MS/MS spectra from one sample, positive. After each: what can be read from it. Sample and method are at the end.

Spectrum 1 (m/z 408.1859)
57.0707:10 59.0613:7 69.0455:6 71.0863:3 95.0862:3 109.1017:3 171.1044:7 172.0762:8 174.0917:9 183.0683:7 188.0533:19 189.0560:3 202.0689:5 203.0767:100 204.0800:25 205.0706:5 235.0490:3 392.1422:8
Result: Low-mass fragments fit 69.0455 C3H5N2+, 59.0613 C2H7N2+, 57.0707 C4H9+. Retention time: 2097 s.

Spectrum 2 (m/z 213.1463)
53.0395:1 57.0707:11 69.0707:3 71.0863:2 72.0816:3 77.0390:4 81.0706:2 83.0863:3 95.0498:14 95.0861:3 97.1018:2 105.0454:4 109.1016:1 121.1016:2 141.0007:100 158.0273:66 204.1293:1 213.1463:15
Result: Low-mass fragments fit 57.0707 C4H9+. Retention time: 2097 s.

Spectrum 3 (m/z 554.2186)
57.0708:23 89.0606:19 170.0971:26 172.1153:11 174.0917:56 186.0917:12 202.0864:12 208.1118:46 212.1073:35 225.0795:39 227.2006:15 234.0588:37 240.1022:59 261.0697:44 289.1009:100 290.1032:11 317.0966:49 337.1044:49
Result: Low-mass fragments fit 89.0606 C4H9O2+, 57.0708 C4H9+. Retention time: 2098 s.

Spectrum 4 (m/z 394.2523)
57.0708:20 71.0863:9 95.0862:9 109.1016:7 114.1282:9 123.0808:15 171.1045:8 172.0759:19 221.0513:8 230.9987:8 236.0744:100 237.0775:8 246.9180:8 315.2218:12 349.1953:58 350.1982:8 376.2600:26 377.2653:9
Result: Ranked ion formulas (unconfirmed): C21H36N3O2S+ (score 0.22, explains 74%). Neutral losses: C2H7N to 349.1953. Low-mass fragments fit 114.1282 C7H16N+, 109.1016 C8H13+, 95.0862 C7H11+, 71.0863 C5H11+, 57.0708 C4H9+. Retention time: 2098 s.

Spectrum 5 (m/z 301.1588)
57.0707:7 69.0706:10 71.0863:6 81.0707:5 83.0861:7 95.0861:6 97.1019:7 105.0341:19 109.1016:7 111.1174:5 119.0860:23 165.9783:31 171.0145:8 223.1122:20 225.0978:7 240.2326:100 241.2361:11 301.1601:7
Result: Neutral losses: C6H6 to 223.1122. Low-mass fragments fit 119.0860 C9H11+, 109.1016 C8H13+, 97.1019 C7H13+, 95.0861 C7H11+, 83.0861 C6H11+, 71.0863 C5H11+, 69.0706 C5H9+, 57.0707 C4H9+. Retention time: 2098 s.

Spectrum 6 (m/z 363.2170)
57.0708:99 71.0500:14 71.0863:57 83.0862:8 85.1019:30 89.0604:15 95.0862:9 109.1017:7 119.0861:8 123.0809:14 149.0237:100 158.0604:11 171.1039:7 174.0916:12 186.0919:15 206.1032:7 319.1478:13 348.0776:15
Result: Ion C21H31O5+, likely [M+H]+ of C21H30O5; structure open. Retention time: 2098 s.

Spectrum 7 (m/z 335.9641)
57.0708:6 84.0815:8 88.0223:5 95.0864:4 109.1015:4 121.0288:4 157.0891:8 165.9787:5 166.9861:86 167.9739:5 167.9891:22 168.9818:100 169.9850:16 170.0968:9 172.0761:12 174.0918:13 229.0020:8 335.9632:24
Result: Low-mass fragments fit 84.0815 C5H10N+, 57.0708 C4H9+. Retention time: 2098 s.

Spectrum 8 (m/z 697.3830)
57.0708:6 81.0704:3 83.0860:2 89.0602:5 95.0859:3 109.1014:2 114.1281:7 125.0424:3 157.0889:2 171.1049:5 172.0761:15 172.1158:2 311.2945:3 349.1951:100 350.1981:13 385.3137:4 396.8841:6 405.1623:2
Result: Tentative composition C38H57N4O4S2+. This ion alone may not settle the call. Retention time: 2099 s.

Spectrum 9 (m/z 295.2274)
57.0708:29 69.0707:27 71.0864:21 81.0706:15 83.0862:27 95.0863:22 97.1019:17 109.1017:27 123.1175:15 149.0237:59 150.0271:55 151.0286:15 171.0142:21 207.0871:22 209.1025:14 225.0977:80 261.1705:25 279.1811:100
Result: Tentative composition C18H31O3+. Some main peaks are unassigned, so the spectrum may be mixed. Retention time: 2099 s.

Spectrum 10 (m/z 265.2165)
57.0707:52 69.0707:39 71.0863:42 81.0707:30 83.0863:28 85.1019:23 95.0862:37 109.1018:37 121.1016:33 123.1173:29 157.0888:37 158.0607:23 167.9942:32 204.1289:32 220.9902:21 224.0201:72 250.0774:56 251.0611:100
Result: Ion formula C17H29O2+; adduct and structure open. Retention time: 2099 s.

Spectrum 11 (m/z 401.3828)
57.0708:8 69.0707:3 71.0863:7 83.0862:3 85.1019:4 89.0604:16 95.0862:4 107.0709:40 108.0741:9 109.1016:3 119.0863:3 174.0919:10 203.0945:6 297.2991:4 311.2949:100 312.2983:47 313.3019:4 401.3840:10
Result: Tentative composition C24H50NO3+. The selected precursor is its M+1 isotope peak. Retention time: 2099 s.

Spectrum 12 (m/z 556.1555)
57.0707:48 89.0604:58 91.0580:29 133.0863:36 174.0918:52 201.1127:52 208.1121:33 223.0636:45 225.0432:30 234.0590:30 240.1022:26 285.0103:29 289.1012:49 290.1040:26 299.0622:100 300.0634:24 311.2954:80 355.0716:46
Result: Low-mass fragments fit 89.0604 C4H9O2+, 57.0707 C4H9+. Retention time: 2099 s.

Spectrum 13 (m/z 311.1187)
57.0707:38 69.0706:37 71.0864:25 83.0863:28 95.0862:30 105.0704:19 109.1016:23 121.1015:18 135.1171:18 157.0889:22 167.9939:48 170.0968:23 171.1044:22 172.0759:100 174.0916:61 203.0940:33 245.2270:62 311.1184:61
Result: Low-mass fragments fit 121.1015 C9H13+, 109.1016 C8H13+, 105.0704 C8H9+, 95.0862 C7H11+, 83.0863 C6H11+, 71.0864 C5H11+, 69.0706 C5H9+, 57.0707 C4H9+. Retention time: 2100 s.

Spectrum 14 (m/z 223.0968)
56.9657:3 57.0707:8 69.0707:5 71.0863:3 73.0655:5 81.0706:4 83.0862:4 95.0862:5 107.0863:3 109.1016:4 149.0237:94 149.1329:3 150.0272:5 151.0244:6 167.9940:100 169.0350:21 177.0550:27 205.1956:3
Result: Ion C12H15O4+, likely [M+H]+ of C12H14O4; structure open. Class: Benzene and substituted derivatives. Retention time: 2100 s.
Possible structures for C12H14O4 [M+H]+ (probability): Diethyl phthalate, CCOC(=O)c1ccccc1C(=O)OCC, p=0.21; other, p=0.79

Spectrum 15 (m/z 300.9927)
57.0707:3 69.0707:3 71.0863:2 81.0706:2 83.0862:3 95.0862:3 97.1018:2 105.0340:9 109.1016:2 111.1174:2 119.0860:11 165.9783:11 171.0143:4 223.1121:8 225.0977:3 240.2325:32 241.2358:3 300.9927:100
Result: Tentative composition C14H9N2S3+. The call may need more than this one scan. Retention time: 2100 s.

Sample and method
Source given for the study: environmental samples
Material: fracking fluid
Method: amino acid targeted analysis
Dataset: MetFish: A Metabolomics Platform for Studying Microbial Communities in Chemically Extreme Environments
